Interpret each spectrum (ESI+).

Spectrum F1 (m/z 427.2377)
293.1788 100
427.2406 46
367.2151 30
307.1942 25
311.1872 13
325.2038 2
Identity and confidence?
Ranked ion formulas (unconfirmed): C20H35N4O4S+, score 0.15. Retention 2.0 min.

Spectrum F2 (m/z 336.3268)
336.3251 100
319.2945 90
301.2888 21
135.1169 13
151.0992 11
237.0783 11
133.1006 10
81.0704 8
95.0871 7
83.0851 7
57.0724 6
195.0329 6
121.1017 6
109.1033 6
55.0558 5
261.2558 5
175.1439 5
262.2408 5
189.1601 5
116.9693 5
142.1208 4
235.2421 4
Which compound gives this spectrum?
The ion is C22H42NO+. Retention 2.0 min.

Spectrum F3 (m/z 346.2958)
311.2582 100 C19H35O3+ (H2O + NH3 lost)
237.2213 79 C16H29O+
329.2689 58 C19H37O4+ (NH3 lost)
219.2106 47 C16H27+
121.1011 22 C9H13+
135.1164 22 C10H15+
255.2321 18 C16H31O2+ (C3H9NO2 lost)
346.2956 11 C19H40NO4+ (precursor)
149.1318 11 C11H17+
81.0708 9 C6H9+
95.0857 8 C7H11+
123.1164 8 C9H15+
83.0863 8 C6H11+
137.1318 7 C10H17+
69.0715 7
67.0557 6
97.1013 6 C7H13+
93.0705 5 C7H9+
163.1474 5 C12H19+
55.0565 5
109.1017 5 C8H13+
107.0856 5 C8H11+
What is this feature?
Likely formula C19H36O4 ([M+NH4]+, ion C19H40NO4+). Class: Glycerolipids. Retention 2.0 min.

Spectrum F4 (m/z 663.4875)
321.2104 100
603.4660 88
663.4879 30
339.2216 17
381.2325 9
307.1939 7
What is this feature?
Precursor loses C2H4O2 to 603.4660. Ranked ion formulas (unconfirmed): C37H67N4O4S+, score 0.14. Retention 2.5 min.

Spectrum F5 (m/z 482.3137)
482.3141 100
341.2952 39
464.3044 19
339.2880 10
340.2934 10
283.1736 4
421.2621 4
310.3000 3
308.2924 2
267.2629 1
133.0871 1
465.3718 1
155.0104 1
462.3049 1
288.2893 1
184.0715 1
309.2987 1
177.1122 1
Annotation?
Precursor loses H2O to 464.3044, C2H8NO4P to 341.2952. Retention 2.0 min.

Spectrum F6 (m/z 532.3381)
532.3376 100 C27H51NO7P+ (precursor)
391.3217 69 C25H43O3+
473.2623 37
146.9823 4
104.1077 4 C5H14NO+
433.2593 4
514.3376 3
327.2942 3
360.3267 3 C24H42NO+
195.0353 1
Identity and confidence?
Tentative composition C27H51NO7P+. Class: Glycerophospholipids. Retention 2.3 min.

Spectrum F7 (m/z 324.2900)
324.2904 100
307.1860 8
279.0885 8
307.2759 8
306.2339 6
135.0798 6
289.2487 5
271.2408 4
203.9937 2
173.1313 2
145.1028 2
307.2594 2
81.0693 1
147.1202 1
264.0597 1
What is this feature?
Tentative composition C20H38NO2+. Retention 2.5 min.

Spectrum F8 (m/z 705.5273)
377.2662 100 C21H38NaO4+
351.2512 49 C19H36NaO4+
389.2677 4
Best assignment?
Tentative composition C40H74NaO8+. Retention 2.3 min.

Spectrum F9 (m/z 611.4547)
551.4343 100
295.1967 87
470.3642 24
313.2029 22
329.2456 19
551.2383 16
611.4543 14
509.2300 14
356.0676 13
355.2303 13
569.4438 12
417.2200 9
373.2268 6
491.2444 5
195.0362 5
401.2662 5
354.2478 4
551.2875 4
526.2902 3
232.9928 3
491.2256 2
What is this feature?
Precursor loses C2H2O to 569.4438, C2H4O2 to 551.4343. Retention 2.3 min.

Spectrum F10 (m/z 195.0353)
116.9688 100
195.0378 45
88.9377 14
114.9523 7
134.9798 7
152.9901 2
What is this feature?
Reads as inorganic or metal-containing ion. Retention 2.4 min.

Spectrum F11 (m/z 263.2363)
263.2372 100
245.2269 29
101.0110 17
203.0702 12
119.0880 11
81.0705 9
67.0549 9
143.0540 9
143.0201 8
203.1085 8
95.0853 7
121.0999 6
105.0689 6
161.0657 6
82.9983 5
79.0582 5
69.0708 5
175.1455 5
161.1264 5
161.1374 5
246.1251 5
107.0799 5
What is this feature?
The ion is C18H31O+. Retention 2.5 min.

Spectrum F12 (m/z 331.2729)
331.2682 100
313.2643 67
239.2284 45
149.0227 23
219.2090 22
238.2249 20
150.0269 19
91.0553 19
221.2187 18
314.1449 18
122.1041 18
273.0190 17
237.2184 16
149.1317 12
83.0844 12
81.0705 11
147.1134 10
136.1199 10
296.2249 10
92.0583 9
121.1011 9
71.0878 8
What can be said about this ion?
Small ions: 121.1011 C9H13+, 91.0553 C7H7+, 81.0705 C6H9+. Often a marker: 91.0553 (benzyl or tropylium); isomers are possible. Retention 2.1 min.

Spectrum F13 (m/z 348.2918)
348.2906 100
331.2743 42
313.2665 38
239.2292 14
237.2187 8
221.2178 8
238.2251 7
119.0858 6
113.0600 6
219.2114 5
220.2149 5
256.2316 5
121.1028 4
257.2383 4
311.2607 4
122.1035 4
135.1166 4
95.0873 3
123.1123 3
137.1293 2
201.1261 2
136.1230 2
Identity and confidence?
The ion is C22H38NO2+. This scan alone may not settle the call. Retention 2.1 min.

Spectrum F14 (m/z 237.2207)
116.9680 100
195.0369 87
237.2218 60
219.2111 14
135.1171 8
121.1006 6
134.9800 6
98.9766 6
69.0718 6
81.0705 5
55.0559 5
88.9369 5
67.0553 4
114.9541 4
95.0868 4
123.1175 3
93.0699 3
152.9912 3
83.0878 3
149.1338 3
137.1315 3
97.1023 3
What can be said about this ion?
Tentative composition C16H29O+. Another ion of the same compound would help confirm this. Much of the strong signal is not assigned to this ion. Retention 2.0 min.

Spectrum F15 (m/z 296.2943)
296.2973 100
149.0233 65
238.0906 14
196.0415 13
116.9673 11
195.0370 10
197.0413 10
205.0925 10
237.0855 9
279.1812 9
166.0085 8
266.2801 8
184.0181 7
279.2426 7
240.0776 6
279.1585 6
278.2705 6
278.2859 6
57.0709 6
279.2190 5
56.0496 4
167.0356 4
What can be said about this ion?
The ion is C19H38NO+. Another ion of the same compound would help confirm this. Retention 2.4 min.

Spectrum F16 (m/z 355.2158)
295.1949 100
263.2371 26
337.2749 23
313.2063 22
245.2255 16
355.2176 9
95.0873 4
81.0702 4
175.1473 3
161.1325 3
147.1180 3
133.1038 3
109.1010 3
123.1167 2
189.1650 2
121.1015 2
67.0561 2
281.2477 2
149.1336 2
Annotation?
Precursor loses C2H2O to 313.2063, C2H4O2 to 295.1949. Retention 2.3 min.

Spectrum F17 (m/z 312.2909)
118.0866 100 C5H12NO2+
312.2900 97 C19H38NO2+ (precursor)
295.1921 37
195.0354 14
295.2312 11
295.2570 9
59.0766 7
277.2567 6
221.1157 6
99.0810 5 C6H11O+
294.3226 4
72.0830 4
116.9652 4
83.0877 4
105.0710 4
55.0574 4
217.2082 4
149.0233 3
295.2143 2
Best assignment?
Tentative composition C19H38NO2+. Retention 2.4 min.

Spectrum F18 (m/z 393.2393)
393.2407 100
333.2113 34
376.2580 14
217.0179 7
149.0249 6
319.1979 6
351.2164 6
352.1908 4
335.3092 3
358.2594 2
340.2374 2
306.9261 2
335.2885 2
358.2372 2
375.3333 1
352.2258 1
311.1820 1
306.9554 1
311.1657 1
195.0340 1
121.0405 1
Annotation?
The ion is C21H38KO4+. Another ion of the same compound would help confirm this. Retention 2.3 min.

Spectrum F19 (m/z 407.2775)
149.0230 100 C8H5O3+
347.1892 43
407.2819 22 C24H39O5+ (precursor)
325.2303 13
167.0341 11 C8H7O4+
325.2069 7
279.1594 7 C16H23O4+
129.1315 6
224.0677 5
111.1169 5 C8H15+
69.0705 4 C5H9+
261.1465 4
71.0871 4
113.1337 3
365.1956 3
351.1195 3
282.0513 3
207.0324 3
389.2587 3
389.2791 3
104.9921 2
390.2490 2
Which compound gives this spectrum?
Likely formula C24H38O5 ([M+H]+, ion C24H39O5+). Retention 1.9 min.

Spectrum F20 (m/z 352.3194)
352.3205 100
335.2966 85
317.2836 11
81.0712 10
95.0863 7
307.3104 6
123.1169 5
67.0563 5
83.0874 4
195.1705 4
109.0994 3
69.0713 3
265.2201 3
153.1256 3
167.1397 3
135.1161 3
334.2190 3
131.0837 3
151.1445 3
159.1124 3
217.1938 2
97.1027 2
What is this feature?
Precursor loses H2O + NH3 to 317.2836. Ranked ion formulas (unconfirmed): C22H42NO2+, score 0.82. If right, neutral C22H41NO2, [M+H]+. If C22H42NO2+: peaks explained: 335.2966 C22H39O2+, 317.2836 C22H37O+, 123.1169 C9H15+, 95.0863 C7H11+. Retention 2.2 min.

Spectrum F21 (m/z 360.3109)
325.2739 100 C20H37O3+ (H2O + NH3 lost)
343.2849 83 C20H39O4+ (NH3 lost)
251.2367 68 C17H31O+
233.2268 32 C17H29+
360.3096 14 C20H42NO4+ (precursor)
121.1019 12 C9H13+
135.1178 11 C10H15+
269.2481 11 C17H33O2+ (C3H9NO2 lost)
149.1317 7
95.0869 7
81.0712 7
69.0724 5
83.0879 5
97.1025 4
137.1321 4 C10H17+
151.1485 4
123.1165 3
55.0568 3
93.0707 3
163.0761 3
67.0560 3
163.1486 3
Identity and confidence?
Likely formula C20H38O4 ([M+NH4]+, ion C20H42NO4+). Class: Glycerolipids. Retention 2.4 min.

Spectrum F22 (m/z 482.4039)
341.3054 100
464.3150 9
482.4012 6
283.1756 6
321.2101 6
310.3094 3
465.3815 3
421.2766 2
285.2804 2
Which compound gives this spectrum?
Tentative composition C25H56NO7+. The call may need more than this one scan. Much of the strong signal is not assigned to this ion. Retention 2.4 min.

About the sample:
Species: Homo sapiens
Sample: method: positive mode QTOF; material: cultured liver cells; strain: Huh-7
Data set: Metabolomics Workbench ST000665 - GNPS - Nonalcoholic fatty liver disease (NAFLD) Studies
